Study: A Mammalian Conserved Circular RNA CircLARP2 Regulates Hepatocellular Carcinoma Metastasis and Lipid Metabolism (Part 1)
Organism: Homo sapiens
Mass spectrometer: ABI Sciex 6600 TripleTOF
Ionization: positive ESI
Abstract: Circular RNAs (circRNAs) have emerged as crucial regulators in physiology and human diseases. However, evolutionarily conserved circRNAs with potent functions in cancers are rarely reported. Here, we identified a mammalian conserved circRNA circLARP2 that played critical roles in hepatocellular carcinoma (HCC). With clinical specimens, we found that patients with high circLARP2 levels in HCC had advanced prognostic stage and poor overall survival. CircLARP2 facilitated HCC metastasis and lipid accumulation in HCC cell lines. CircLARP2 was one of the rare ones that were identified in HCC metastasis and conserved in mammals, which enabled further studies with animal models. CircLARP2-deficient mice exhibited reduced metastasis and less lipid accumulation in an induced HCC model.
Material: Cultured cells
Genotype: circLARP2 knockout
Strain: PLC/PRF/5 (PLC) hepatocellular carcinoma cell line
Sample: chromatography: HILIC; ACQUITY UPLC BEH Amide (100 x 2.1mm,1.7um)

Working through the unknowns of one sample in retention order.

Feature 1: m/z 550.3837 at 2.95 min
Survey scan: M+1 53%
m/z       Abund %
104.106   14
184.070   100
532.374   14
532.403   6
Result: Composition C28H57NO7P+; not identified further. This scan alone may not settle the call.

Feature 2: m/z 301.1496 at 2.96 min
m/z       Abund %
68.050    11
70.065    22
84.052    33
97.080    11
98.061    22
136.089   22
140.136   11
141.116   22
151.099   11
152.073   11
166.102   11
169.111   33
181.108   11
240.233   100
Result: Fragments with one fitting formula: 98.061 C5H8NO+, 70.065 C4H8N+, 68.050 C4H6N+. Often a marker: 70.065 (proline immonium); isomers are possible.

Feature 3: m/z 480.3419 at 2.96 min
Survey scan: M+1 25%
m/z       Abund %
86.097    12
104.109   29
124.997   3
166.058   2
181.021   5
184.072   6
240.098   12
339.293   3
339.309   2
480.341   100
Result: Composition C24H51NO6P+; not identified further. This scan alone may not settle the call.

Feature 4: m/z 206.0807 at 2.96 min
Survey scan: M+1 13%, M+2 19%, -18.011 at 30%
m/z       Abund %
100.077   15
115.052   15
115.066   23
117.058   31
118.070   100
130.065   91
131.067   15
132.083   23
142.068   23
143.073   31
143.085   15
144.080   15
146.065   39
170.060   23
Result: Composition C11H12NO3+; not identified further. This scan alone may not settle the call. Much of the strong signal is not assigned to this ion.

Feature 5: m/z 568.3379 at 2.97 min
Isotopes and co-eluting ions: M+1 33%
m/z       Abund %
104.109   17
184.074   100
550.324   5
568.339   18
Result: Tentatively the lipid LPC 22:6 (C30H50NO7P, [M+H]+). Confidence 0.53.
Peak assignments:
  568.339 precursor
  550.324 C30H49NO6P+ (loss of H2O)

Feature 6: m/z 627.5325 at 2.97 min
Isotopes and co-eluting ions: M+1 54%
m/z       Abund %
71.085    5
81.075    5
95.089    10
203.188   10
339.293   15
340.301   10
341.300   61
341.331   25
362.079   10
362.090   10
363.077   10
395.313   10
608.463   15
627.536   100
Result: Best ion formula, uncertain: C41H71O4+. This spectrum alone may not be enough to confirm it. Much of the strong signal is not assigned to this ion.

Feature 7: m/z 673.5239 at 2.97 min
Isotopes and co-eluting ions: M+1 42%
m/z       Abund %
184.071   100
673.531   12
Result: Best ion formula, uncertain: C37H74N2O6P+. This scan alone may not settle the call.

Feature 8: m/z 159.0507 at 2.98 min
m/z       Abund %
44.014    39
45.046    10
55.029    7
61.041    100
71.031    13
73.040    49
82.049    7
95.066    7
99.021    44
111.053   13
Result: Likely Allantoin, NC(=O)NC1N=C(O)N=C1O (C4H6N4O3, [M+H]+). Likely class: Azoles. Confidence 0.74.
Ranked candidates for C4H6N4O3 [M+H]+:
  0.74 Allantoin, NC(=O)NC1N=C(O)N=C1O
  0.06 5-diazenyl-6-hydroxy-1,3-diazinane-2,4-dione, N=NC1C(=O)NC(=O)NC1O
  0.06 (5-hydroxy-2-oxo-1H-imidazol-3-yl)urea, NC(=O)Nn1cc(O)[nH]c1=O
  0.14 not listed
Peak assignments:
  73.040 C2H5N2O+ (loss of C2H2N2O2)
  55.029 C2H3N2+
  44.014 CH2NO+

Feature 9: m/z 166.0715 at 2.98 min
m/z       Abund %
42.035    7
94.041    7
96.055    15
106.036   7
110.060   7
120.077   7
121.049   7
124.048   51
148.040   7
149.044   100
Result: Ion C6H8N5O+, likely [M+H]+ of C6H7N5O; structure open.

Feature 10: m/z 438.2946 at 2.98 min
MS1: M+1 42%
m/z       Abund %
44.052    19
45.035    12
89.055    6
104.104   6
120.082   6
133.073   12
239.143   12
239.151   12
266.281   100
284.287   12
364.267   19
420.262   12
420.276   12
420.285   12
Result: Composition C21H45NO6P+; not identified further. This scan alone may not settle the call.

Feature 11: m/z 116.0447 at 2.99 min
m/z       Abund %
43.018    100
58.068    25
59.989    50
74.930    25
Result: Best ion formula, uncertain: C3H6N3O2+. Possibly formed in the source. Confidence 0.72.
Peak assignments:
  43.018 C2H3O+ (loss of CH3N3O)

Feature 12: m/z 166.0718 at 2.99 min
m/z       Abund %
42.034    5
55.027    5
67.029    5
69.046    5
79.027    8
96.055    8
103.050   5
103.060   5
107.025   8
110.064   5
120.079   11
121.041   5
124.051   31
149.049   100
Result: Composition C6H8N5O+; not identified further. This scan alone may not settle the call.

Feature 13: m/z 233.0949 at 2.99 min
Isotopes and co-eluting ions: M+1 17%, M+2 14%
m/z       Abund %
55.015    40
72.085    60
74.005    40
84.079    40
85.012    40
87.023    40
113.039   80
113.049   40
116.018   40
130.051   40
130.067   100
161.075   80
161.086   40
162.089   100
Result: Ion C9H17N2O3S+, likely [M+H]+ of C9H16N2O3S; structure open. Likely class: Carboxylic acids and derivatives. This scan alone may not settle the call. Confidence 0.86.
Ranked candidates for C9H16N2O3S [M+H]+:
  0.09 CCCC1NC(C(=O)NCC(=O)O)CS1 (in silico)
  0.03 CC(C)C1NC(C(=O)NCC(=O)O)CS1 (in silico)
  0.88 not listed
Peak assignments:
  161.075 C6H13N2OS+ (loss of C3H4O2)
  130.067 C6H12NS+
  130.051 C5H8NO3+
  116.018 C4H6NOS+
  113.039 C9H5+
  84.079 C5H10N+
  74.005 C2H4NS+

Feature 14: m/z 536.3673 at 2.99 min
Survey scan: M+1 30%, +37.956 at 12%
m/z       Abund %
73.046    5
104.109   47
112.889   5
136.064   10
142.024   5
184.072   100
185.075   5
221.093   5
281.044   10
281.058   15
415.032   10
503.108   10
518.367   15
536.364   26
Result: Tentatively the lipid LPC 19:1 (C27H54NO7P, [M+H]+). This scan alone may not settle the call. Confidence 0.66.
Peak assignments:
  221.093 C9H18O4P+
  184.072 C5H15NO4P+

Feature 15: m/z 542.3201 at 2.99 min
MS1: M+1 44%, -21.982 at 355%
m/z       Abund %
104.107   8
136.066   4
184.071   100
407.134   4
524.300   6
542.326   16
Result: Best ion formula, uncertain: C26H50NNaO7P+. Another ion of the same compound would help confirm this. Confidence 0.89.
Peak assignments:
  542.326 precursor
  104.107 C5H14NO+

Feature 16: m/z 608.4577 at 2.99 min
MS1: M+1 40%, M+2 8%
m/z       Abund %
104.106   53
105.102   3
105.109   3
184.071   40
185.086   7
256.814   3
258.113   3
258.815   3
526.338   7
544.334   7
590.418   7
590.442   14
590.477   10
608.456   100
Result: Fragments with one fitting formula: 105.102 C4H13N2O+, 104.106 C5H14NO+. Often a marker: 104.106 (choline); isomers are possible.

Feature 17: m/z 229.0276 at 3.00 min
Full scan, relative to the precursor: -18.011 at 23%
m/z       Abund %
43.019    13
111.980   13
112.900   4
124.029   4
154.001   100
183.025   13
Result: Ion C8H9N2O4S+, likely [M+H]+ of C8H8N2O4S; structure open. Likely class: Carboxylic acids and derivatives. This scan alone may not settle the call. Confidence 0.90.

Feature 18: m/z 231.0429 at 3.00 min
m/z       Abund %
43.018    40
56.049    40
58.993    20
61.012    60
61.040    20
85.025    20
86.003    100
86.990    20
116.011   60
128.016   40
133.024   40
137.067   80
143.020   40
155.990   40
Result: Fragments with one fitting formula: 56.049 C3H6N+, 43.018 C2H3O+.

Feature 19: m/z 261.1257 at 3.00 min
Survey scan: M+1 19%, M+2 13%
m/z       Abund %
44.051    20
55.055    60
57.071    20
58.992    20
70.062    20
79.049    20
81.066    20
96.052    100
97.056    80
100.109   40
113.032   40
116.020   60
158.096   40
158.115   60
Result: Best ion formula, uncertain: C11H21N2O3S+. This spectrum alone may not be enough to confirm it.

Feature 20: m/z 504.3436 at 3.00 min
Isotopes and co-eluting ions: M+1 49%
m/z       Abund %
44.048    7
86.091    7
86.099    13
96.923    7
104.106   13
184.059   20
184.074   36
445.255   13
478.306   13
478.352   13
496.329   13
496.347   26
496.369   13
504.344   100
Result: Composition C26H51NO6P+; not identified further. Another ion of the same compound would help confirm this.

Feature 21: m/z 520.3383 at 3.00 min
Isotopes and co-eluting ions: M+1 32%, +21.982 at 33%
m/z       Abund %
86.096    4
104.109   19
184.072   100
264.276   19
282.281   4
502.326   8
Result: Ion C26H51NO7P+, likely [M+H]+ of C26H50NO7P; structure open. Likely class: Glycerophospholipids. Confidence 0.82.
Peak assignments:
  502.326 C26H49NO6P+ (loss of H2O)
  282.281 C18H36NO+
  184.072 C5H15NO4P+
  86.096 C5H12N+

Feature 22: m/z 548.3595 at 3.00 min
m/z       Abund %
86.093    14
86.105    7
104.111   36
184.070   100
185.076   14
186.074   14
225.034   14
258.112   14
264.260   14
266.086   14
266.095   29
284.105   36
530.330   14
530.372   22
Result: Best ion formula, uncertain: C28H53NO7P+. What was isolated is the M+2 isotope of that ion.

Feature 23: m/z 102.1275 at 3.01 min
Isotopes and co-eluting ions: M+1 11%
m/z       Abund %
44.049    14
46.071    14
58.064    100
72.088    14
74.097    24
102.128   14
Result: Ion C6H16N+, likely [M+H]+ of C6H15N; structure open. Likely class: Organonitrogen compounds. Confidence 0.77.
Ranked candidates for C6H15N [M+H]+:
  0.30 hexylamine, CCCCCCN
  0.30 Triethylamine, CCN(CC)CC
  0.06 Dipropylamine, CCCNCCC
  0.34 not listed
Peak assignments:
  102.128 precursor
  74.097 C4H12N+ (loss of C2H4)
  58.064 C3H8N+ (loss of C3H8)
  44.049 C2H6N+ (loss of C4H10)

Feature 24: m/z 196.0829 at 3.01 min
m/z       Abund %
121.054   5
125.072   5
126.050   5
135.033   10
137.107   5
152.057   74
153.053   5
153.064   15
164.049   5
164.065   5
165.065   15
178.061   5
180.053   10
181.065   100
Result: Ion C7H10N5O2+, likely [M+H]+ of C7H9N5O2; structure open. This scan alone may not settle the call. Confidence 0.74.
Peak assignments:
  180.053 C6H6N5O2+ (loss of CH4)
  152.057 C5H6N5O+ (loss of C2H4O)

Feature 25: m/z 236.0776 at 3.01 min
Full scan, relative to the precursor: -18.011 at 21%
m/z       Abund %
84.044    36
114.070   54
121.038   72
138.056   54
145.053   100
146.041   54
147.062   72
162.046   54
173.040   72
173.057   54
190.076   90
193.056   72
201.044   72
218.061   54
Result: Best ion formula, uncertain: C9H10N5O3+. This scan alone may not settle the call. Much of the strong signal is not assigned to this ion.

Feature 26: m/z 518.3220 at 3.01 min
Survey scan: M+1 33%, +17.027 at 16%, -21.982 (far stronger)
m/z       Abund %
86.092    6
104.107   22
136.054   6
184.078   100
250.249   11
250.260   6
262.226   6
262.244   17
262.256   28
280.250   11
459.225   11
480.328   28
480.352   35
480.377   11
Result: Composition C24H50NNaO7P+; not identified further. Another ion of the same compound would help confirm this.

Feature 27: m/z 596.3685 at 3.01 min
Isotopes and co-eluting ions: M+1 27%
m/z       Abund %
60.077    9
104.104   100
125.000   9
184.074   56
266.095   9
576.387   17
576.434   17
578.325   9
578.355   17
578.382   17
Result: Best ion formula, uncertain: C32H55NO7P+. This scan alone may not settle the call.

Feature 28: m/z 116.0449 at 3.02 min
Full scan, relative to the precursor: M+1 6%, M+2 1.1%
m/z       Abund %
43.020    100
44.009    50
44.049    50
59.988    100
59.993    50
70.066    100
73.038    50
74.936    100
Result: Best ion formula, uncertain: C3H6N3O2+. Possibly formed in the source. Much of the strong signal is not assigned to this ion.

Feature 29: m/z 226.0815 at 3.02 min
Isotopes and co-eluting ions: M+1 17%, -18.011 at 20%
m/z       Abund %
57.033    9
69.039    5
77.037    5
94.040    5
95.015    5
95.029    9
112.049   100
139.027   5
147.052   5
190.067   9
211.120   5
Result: Composition C9H12N3O4+; not identified further. This scan alone may not settle the call.
